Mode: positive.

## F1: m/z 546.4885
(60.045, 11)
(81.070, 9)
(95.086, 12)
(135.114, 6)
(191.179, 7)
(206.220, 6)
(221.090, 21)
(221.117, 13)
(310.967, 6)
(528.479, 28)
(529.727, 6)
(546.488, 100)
Tentative composition C35H64NO3+. RT 5.4 min.
Annotated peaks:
- 60.045 = C2H6NO+
- 81.070 = C6H9+
- 95.086 = C7H11+
- 191.179 = C14H23+
- 221.117 = C13H17O3+
- 528.479 = C35H62NO2+
- 546.488 = precursor

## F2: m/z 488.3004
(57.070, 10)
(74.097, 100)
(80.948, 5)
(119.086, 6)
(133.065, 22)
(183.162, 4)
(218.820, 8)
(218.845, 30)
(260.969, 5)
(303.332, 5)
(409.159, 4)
Tentative composition C28H42NO6+. A better scan would help confirm this. RT 5.5 min.
Annotated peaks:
- 57.070 = C4H9+
- 74.097 = C4H12N+
- 119.086 = C9H11+
- 133.065 = C9H9O+

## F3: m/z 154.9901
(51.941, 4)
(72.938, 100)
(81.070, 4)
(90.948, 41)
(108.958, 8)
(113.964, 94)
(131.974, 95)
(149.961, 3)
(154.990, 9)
Likely inorganic or metal-containing ion. RT 5.5 min.

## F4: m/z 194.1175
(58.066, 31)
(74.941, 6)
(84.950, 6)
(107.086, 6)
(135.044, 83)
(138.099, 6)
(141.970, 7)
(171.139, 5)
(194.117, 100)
Tentatively (4-carboxyphenyl)methyl-trimethylazanium, C[N+](C)(C)Cc1ccc(C(=O)O)cc1 (C11H16NO2, [M]+). RT 5.6 min.
Structure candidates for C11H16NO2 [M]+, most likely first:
- (4-carboxyphenyl)methyl-trimethylazanium, C[N+](C)(C)Cc1ccc(C(=O)O)cc1 (55%)
- (3-carboxyphenyl)methyl-trimethylazanium, C[N+](C)(C)Cc1cccc(C(=O)O)c1 (6%)
- not listed (39%)
Annotated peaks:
- 58.066 = C3H8N+
- 107.086 = C8H11+
- 135.044 = C8H7O2+
- 194.117 = precursor

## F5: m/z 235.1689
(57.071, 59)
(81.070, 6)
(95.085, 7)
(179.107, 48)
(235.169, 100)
[M+H]+ of C15H22O2, probably 3,5-Ditert-butyl-4-hydroxybenzaldehyde, CC(C)(C)c1cc(C=O)cc(C(C)(C)C)c1O. RT 5.6 min.
Structure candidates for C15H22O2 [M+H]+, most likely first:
- 3,5-Ditert-butyl-4-hydroxybenzaldehyde, CC(C)(C)c1cc(C=O)cc(C(C)(C)C)c1O (88%)
- 3,5-Di-tert-butylsalicylaldehyde, CC(C)(C)c1cc(C=O)c(O)c(C(C)(C)C)c1 (6%)
- not listed (6%)
Annotated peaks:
- 57.071 = C4H9+ from *C(C)(C)C
- 81.070 = C6H9+
- 95.085 = C7H11+
- 179.107 = C11H15O2+ from *c1cc(C=O)cc(C(C)(C)C)c1O
- 235.169 = precursor

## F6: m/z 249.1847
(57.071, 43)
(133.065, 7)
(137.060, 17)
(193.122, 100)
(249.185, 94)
[M+H]+ of C16H24O2, probably 3',5'-Bis(tert-butyl)-4'-hydroxyacetophenone, CC(=O)c1cc(C(C)(C)C)c(O)c(C(C)(C)C)c1. RT 5.7 min.
Structure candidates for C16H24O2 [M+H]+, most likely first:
- 3',5'-Bis(tert-butyl)-4'-hydroxyacetophenone, CC(=O)c1cc(C(C)(C)C)c(O)c(C(C)(C)C)c1 (76%)
- 1-(3,5-ditert-butyl-2-hydroxyphenyl)ethanone, CC(=O)c1cc(C(C)(C)C)cc(C(C)(C)C)c1O (3%)
- 7-tert-butyl-2,2,8-trimethyl-3,4-dihydrochromen-6-ol, Cc1c2c(cc(O)c1C(C)(C)C)CCC(C)(C)O2 (3%)
- not listed (18%)
Annotated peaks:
- 57.071 = C4H9+ from *C(C)(C)C
- 133.065 = C9H9O+
- 137.060 = C8H9O2+
- 193.122 = C12H17O2+ from *c1cc(C(C)=O)cc(C(C)(C)C)c1O
- 249.185 = precursor

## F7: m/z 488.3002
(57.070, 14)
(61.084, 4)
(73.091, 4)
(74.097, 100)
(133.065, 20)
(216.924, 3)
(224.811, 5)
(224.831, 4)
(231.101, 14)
Ranked ion formulas (unconfirmed): C28H42NO6+ (score 0.79, explains 69%). Under C28H42NO6+: fragment formulas: 231.101 C14H15O3+, 133.065 C9H9O+, 57.070 C4H9+. RT 5.7 min.

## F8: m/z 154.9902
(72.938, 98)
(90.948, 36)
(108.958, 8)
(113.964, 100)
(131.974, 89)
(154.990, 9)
Likely inorganic or metal-containing ion. RT 5.7 min.

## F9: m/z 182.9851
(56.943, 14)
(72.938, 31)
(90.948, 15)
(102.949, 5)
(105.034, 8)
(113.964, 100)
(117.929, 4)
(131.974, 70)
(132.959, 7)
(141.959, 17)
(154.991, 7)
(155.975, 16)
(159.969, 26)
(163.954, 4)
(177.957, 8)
Likely inorganic or metal-containing ion. RT 5.8 min.

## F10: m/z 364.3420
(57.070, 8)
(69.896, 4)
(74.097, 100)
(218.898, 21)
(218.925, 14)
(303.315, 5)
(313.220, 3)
Low-mass fragments fit 74.097 C4H12N+, 57.070 C4H9+. RT 5.8 min.

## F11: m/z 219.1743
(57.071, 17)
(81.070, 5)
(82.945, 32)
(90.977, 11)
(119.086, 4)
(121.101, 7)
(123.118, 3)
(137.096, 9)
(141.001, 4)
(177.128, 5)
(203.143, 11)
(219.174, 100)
The ion is C15H23O+. RT 5.8 min.
Structure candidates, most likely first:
- 3,5-Di-tert-butyl-4-hydroxybenzyl alcohol, CC(C)(C)c1cc(CO)cc(C(C)(C)C)c1O as [M+H-H2O]+ (30%)
- 3,5-Di-tert-butylbenzaldehyde, CC(C)(C)c1cc(C=O)cc(C(C)(C)C)c1 as [M+H]+ (9%)
- C=C1C=C(C(C)(C)C)C(=O)C(C(C)(C)C)=C1 as [M+H]+ (3%)
- not listed (58%)
Annotated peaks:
- 57.071 = C4H9+
- 81.070 = C6H9+
- 119.086 = C9H11+
- 121.101 = C9H13+
- 123.118 = C9H15+
- 137.096 = C9H13O+
- 177.128 = C12H17O+
- 203.143 = C14H19O+
- 219.174 = precursor

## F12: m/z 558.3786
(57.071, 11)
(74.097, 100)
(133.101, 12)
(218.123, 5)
Ranked ion formulas (unconfirmed): C33H52NO6+ (score 0.86, explains 77%). Under C33H52NO6+: fragment formulas: 133.101 C10H13+, 74.097 C4H12N+, 57.071 C4H9+. RT 5.8 min.

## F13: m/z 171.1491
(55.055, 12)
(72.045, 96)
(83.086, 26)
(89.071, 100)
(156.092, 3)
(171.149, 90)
C9H19N2O+; most likely C9H18N2O as [M+H]+. No structure assigned. RT 5.8 min.
Structure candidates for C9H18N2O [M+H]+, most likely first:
- 3-Cyclohexyl-1,1-dimethylurea, CN(C)C(=O)NC1CCCCC1 (28%)
- not listed (72%)
Annotated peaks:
- 55.055 = C4H7+
- 72.045 = C3H6NO+
- 83.086 = C6H11+
- 89.071 = C3H9N2O+
- 171.149 = precursor

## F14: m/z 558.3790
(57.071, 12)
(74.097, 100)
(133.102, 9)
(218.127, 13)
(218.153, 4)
Low-mass fragments fit 133.102 C10H13+, 74.097 C4H12N+. RT 5.9 min.

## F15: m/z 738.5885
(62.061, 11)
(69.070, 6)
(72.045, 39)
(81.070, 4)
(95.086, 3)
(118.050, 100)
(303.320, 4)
Low-mass fragments fit 118.050 C4H8NO3+, 69.070 C5H9+. RT 6.0 min.

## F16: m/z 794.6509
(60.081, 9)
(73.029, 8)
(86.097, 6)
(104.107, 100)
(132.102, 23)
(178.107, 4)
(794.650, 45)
Tentative composition C47H88NO8+. RT 6.0 min.
Annotated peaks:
- 60.081 = C3H10N+
- 73.029 = C3H5O2+
- 86.097 = C5H12N+
- 104.107 = C5H14NO+
- 132.102 = C6H14NO2+
- 178.107 = C7H16NO4+
- 794.650 = precursor

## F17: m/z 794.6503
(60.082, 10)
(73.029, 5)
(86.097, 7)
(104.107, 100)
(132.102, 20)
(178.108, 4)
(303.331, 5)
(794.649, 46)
Tentative composition C47H88NO8+. RT 6.0 min.
Annotated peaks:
- 60.082 = C3H10N+
- 73.029 = C3H5O2+
- 86.097 = C5H12N+
- 104.107 = C5H14NO+
- 132.102 = C6H14NO2+
- 794.649 = precursor

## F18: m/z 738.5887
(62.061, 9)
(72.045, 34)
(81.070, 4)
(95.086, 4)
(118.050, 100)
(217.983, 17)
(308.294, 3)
Ranked ion formulas (unconfirmed): C43H80NO8+ (score 0.50, explains 70%). Low-mass fragments fit 118.050 C4H8NO3+, 72.045 C3H6NO+. RT 6.0 min.

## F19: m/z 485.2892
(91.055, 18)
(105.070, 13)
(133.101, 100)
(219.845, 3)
[M+H]+ of C29H40O6, probably CCCc1ccc(C2OC(C(O)CO)C3OC(c4ccc(CCC)cc4)OC(CCC)C3O2)cc1. Likely class: Benzene and substituted derivatives. RT 6.1 min.
Structure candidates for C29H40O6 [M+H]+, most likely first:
- CCCc1ccc(C2OC(C(O)CO)C3OC(c4ccc(CCC)cc4)OC(CCC)C3O2)cc1 (87%)
- not listed (13%)
Annotated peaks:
- 91.055 = C7H7+ benzyl/tropylium
- 105.070 = C8H9+
- 133.101 = C10H13+

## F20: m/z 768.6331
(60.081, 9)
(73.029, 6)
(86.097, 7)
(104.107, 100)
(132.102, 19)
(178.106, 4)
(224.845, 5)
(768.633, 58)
Tentative composition C45H86NO8+. RT 6.1 min.
Annotated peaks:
- 60.081 = C3H10N+
- 73.029 = C3H5O2+
- 86.097 = C5H12N+
- 104.107 = C5H14NO+
- 132.102 = C6H14NO2+
- 768.633 = precursor

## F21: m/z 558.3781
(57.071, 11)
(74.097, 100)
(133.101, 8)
Ranked ion formulas (unconfirmed): C33H52NO6+ (score 0.83, explains 75%). Under C33H52NO6+: assigned ions: 133.101 C10H13+, 74.097 C4H12N+, 57.071 C4H9+. RT 6.1 min.

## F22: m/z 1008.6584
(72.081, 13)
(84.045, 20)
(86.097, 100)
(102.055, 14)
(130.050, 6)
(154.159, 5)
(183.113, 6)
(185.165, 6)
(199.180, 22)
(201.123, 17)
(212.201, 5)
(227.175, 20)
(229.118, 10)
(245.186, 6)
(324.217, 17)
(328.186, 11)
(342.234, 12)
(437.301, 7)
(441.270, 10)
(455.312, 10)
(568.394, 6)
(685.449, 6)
C51H90N7O13+; most likely C51H89N7O13 as [M+H]+. No structure assigned. Likely class: Peptidomimetics. RT 6.1 min.
Structure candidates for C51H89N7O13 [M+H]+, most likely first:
- Surfactin A, CC(C)CCCCCCCC1CC(=O)NC(CCC(=O)O)C(=O)NC(CC(C)C)C(=O)NC(CC(C)C)C(=O)NC(C(C)C)C(=O)NC(CC(=O)O)C(=O)NC(CC(C)C)C(=O)NC(CC(C)C)C(=O)O1 (30%)
- CCC(C)CCCCCCC1CC(=O)NC(CCC(=O)O)C(=O)NC(CC(C)C)C(=O)NC(CC(C)C)C(=O)NC(C(C)C)C(=O)NC(CC(=O)O)C(=O)NC(CC(C)C)C(=O)NC(C(C)CC)C(=O)O1 (16%)
- CCC(C)CCCCCCC1CC(=O)NC(CCC(=O)O)C(=O)NC(CC(C)C)C(=O)NC(CC(C)C)C(=O)NC(C(C)C)C(=O)NC(CC(=O)O)C(=O)NC(CC(C)C)C(=O)NC(CC(C)C)C(=O)O1 (16%)
- CCC(C)C1NC(=O)C(CC(C)C)NC(=O)C(CC(=O)O)NC(=O)C(C(C)C)NC(=O)C(CC(C)C)NC(=O)C(CC(C)C)NC(=O)C(CCC(=O)O)NC(=O)CC(CCCCCCCC(C)C)OC1=O (13%)
- not listed (25%)
Annotated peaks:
- 72.081 = C4H10N+
- 84.045 = C4H6NO+
- 86.097 = C5H12N+
- 102.055 = C4H8NO2+
- 130.050 = C5H8NO3+
- 154.159 = C10H20N+
- 183.113 = C9H15N2O2+
- 185.165 = C10H21N2O+
- 199.180 = C11H23N2O+
- 201.123 = C9H17N2O3+
- 212.201 = C13H26NO+
- 227.175 = C12H23N2O2+
- 229.118 = C10H17N2O4+
- 245.186 = C12H25N2O3+
- 324.217 = C18H30NO4+
- 328.186 = C15H26N3O5+
- 342.234 = C26H30+•
- 455.312 = C24H43N2O6+

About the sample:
Species: Bacillus subtilis
MS platform: Q Exactive HF
Preparation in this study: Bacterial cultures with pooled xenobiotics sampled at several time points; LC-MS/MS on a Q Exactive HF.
Time: time point 1
Method: Q Exactive HF
Title: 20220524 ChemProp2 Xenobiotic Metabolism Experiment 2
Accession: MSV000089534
